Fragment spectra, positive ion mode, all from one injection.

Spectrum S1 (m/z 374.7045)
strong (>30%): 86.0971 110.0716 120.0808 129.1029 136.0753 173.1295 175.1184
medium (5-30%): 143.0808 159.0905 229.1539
By mass alone: 143.0808 C6H11N2O2+, 86.0971 C5H12N+. No confident formula. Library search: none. It comes off at 161 s.

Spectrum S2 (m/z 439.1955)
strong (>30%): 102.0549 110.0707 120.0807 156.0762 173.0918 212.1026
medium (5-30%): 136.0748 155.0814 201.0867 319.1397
By mass alone: 173.0918 C7H13N2O3+, 156.0762 C6H10N3O2+, 155.0814 C7H11N2O2+, 110.0707 C5H8N3+, 102.0549 C4H8NO2+. No confident formula. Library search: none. It comes off at 169 s.

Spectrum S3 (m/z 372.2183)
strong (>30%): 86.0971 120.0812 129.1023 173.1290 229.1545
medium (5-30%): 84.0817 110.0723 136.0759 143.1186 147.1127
By mass alone: 147.1127 C6H15N2O2+, 86.0971 C5H12N+. No confident formula. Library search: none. It comes off at 164 s.

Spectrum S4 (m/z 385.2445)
strong (>30%): 70.0664 86.0965 [C5H12N+] 110.0716 [C5H8N3+] 120.0806 129.1007 136.0753 229.1546 [C11H21N2O3+]
medium (5-30%): 147.1138 159.0927 169.1337 [C9H17N2O+]
Best ion formula, uncertain: C18H33N4O5+. It comes off at 179 s.

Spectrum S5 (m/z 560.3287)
strong (>30%): 185.1643 [C10H21N2O+] 213.1590 [C11H21N2O2+] 215.1388 [C10H19N2O3+] 342.2023 [C16H28N3O5+]
medium (5-30%): 86.0971 [C5H12N+] 197.1283 [C10H17N2O2+] 214.1619 229.1175 [C10H17N2O4+] 229.1540 [C11H21N2O3+] 243.1328 [C11H19N2O4+]
Tentatively CCC(C)C(NC(=O)C(NC(=O)C(CC(C)C)NC(=O)C(N)CCC(=O)O)C(C)C)C(=O)NC(CO)C(=O)O or a related isomer (C25H45N5O9, [M+H]+). It comes off at 178 s.

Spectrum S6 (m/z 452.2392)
strong (>30%): 136.0755
medium (5-30%): 70.0660 [C4H8N+] 110.0713 [C5H8N3+] 120.0808 155.0813 [C7H11N2O2+] 175.1191 183.1500 212.1019 [C9H14N3O3+] 223.1046 [C9H16N2NaO3+] 442.2796
Best ion formula, uncertain: C20H35N3NaO7+. Another ion of the same compound would help confirm this. It comes off at 171 s.

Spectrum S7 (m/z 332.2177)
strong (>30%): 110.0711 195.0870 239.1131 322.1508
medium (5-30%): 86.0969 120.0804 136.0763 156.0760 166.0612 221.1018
The ion is C15H30N3O5+. This scan alone may not settle the call. It comes off at 164 s.

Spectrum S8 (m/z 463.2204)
strong (>30%): 263.1388 [C14H19N2O3+]
medium (5-30%): 70.0657 [C4H8N+] 86.0975 120.0806 132.1013 [C6H14NO2+] 155.0816 [C7H11N2O2+] 173.0905 201.1234 [C9H17N2O3+] 264.1417 461.2537
Likely formula C22H30N4O7 ([M+H]+, ion C22H31N4O7+). It comes off at 172 s.
Possible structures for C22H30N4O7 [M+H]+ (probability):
- 0.15 CC(NC(=O)C(N)CCC(=O)O)C(=O)N1CCCC1C(=O)NC(Cc1ccccc1)C(=O)O (in silico)
- 0.03 CC(N)C(=O)NC(CCC(=O)O)C(=O)N1CCCC1C(=O)NC(Cc1ccccc1)C(=O)O (in silico)
- 0.82 none of these

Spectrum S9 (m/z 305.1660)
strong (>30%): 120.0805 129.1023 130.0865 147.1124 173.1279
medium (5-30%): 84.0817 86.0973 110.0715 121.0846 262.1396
By mass alone: 147.1124 C6H15N2O2+, 130.0865 C6H12NO2+. No confident formula. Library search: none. It comes off at 166 s.

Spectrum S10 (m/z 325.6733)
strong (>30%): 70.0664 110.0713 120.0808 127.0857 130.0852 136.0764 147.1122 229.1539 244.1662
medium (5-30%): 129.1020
No confident formula. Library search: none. It comes off at 163 s.

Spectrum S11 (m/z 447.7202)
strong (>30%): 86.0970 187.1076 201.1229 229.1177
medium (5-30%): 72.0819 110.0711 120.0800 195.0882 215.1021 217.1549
By mass alone: 110.0711 C5H8N3+, 86.0970 C5H12N+. No confident formula. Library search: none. It comes off at 179 s.

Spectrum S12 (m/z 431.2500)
strong (>30%): 86.0969 [C5H12N+] 120.0806 201.1229 [C9H17N2O3+] 229.1193 270.1245 [C17H18O3+•]
medium (5-30%): 159.0812 [C11H11O+] 173.1280 [C8H17N2O2+] 227.1035 [C10H15N2O4+] 229.1543 [C11H21N2O3+] 269.1391 [C14H21O5+]
Likely formula C19H34N4O7 ([M+H]+, ion C19H35N4O7+). It comes off at 179 s.

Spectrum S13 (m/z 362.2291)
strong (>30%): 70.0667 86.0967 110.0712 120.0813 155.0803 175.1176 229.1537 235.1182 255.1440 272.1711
By mass alone: 86.0967 C5H12N+. No confident formula. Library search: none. It comes off at 174 s.

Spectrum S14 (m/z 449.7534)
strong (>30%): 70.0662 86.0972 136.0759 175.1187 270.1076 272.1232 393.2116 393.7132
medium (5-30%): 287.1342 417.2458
By mass alone: 86.0972 C5H12N+. No confident formula. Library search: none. It comes off at 177 s.

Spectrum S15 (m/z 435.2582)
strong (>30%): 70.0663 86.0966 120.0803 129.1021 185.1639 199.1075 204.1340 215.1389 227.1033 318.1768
By mass alone: 86.0966 C5H12N+. No confident formula. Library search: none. It comes off at 177 s.

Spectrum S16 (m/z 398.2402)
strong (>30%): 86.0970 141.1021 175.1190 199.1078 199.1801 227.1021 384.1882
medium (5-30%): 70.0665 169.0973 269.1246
By mass alone: 141.1021 C7H13N2O+, 86.0970 C5H12N+. Candidate ion formulas, none certain: C18H32N5O5+ (81% of fragment height). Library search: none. It comes off at 160 s.

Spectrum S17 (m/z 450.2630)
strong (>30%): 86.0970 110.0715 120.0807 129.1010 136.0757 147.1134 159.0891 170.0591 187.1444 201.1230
By mass alone: 86.0970 C5H12N+. No confident formula. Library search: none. It comes off at 166 s.

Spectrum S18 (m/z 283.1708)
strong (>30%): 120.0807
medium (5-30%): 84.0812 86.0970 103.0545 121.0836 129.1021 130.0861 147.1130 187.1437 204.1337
By mass alone: 103.0545 C8H7+, 86.0970 C5H12N+, 84.0812 C5H10N+. No confident formula. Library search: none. It comes off at 162 s.

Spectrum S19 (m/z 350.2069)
strong (>30%): 120.0804 136.0752
medium (5-30%): 86.0971 [C5H12N+] 110.0717 [C5H8N3+] 119.0500 [C8H7O+] 129.1023 159.1126 [C7H15N2O2+] 166.0863 [C9H12NO2+] 233.1644 [C14H21N2O+]
weak (<5%): 121.0838
Likely formula C18H27N3O4 ([M+H]+, ion C18H28N3O4+). It comes off at 171 s.
Possible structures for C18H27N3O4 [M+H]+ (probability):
- 0.14 Phe-Leu-Ala, CC(C)CC(NC(=O)C(N)Cc1ccccc1)C(=O)NC(C)C(=O)O
- 0.07 Phe-Ala-Ile, CCC(C)C(NC(=O)C(C)NC(=O)C(N)Cc1ccccc1)C(=O)O
- 0.06 Phe-Ile-Ala, CCC(C)C(NC(=O)C(N)Cc1ccccc1)C(=O)NC(C)C(=O)O
- 0.73 none of these

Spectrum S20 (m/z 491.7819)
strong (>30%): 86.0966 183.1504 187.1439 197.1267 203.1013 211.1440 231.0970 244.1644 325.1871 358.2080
By mass alone: 86.0966 C5H12N+. No confident formula. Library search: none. It comes off at 167 s.

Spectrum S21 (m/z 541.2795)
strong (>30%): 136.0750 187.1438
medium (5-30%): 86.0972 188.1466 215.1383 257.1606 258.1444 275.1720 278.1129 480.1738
By mass alone: 86.0972 C5H12N+. No confident formula. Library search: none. It comes off at 167 s.

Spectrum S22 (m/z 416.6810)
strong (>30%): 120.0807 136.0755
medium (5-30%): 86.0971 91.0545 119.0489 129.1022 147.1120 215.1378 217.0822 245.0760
By mass alone: 147.1120 C6H15N2O2+, 91.0545 C7H7+, 86.0971 C5H12N+. No confident formula. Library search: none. It comes off at 172 s.

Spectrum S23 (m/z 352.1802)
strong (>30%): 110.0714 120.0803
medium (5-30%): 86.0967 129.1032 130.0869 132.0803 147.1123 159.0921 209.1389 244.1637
By mass alone: 147.1123 C6H15N2O2+, 132.0803 C9H10N+, 130.0869 C6H12NO2+, 86.0967 C5H12N+. No confident formula. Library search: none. It comes off at 174 s.

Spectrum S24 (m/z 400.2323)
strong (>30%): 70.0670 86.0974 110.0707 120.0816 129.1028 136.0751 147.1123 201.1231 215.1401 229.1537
By mass alone: 147.1123 C6H15N2O2+, 110.0707 C5H8N3+. No confident formula. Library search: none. It comes off at 175 s.

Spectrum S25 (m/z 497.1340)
strong (>30%): 130.0496 [C5H8NO3+] 148.0392 [C8H6NO2+] 172.0599 [C7H10NO4+] 247.0745 275.0696
medium (5-30%): 142.0315 [C6H8NOS+] 162.0225 [C5H8NO3S+] 179.0487 189.0329 229.0645
Likely formula C20H24N4O9S ([M+H]+, ion C20H25N4O9S+). It comes off at 177 s.
Possible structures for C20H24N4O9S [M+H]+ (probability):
- 0.10 CC(=O)NC(CCC(=O)NC(CSC(=O)c1ccccc1NC=O)C(=O)NCC(=O)O)C(=O)O (in silico)
- 0.90 none of these

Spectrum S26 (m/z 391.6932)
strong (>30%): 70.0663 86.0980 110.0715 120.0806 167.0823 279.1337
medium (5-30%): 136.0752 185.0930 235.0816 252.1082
No confident formula. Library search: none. It comes off at 164 s.

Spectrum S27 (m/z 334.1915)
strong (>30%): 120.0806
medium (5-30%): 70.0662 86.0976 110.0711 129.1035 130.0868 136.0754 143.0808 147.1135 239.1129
By mass alone: 143.0808 C6H11N2O2+, 130.0868 C6H12NO2+, 110.0711 C5H8N3+. Candidate ion formulas, none certain: C21H24N3O+ (36% of fragment height). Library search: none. It comes off at 168 s.

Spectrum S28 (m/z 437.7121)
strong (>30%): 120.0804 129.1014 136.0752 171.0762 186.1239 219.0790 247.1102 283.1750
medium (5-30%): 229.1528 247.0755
By mass alone: 171.0762 C7H11N2O3+. No confident formula. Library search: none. It comes off at 174 s.

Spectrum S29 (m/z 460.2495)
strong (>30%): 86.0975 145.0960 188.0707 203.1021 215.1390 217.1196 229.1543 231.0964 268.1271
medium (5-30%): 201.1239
No confident formula. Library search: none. It comes off at 161 s.

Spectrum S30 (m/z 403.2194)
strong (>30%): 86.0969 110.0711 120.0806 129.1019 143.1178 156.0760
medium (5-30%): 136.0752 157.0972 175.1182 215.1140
By mass alone: 157.0972 C7H13N2O2+, 156.0760 C6H10N3O2+, 143.1178 C7H15N2O+, 110.0711 C5H8N3+, 86.0969 C5H12N+. Candidate ion formulas, none certain: C17H31N4O7+ (92% of fragment height). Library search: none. It comes off at 169 s.

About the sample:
Organism: Mus musculus
MS platform: impact
Method: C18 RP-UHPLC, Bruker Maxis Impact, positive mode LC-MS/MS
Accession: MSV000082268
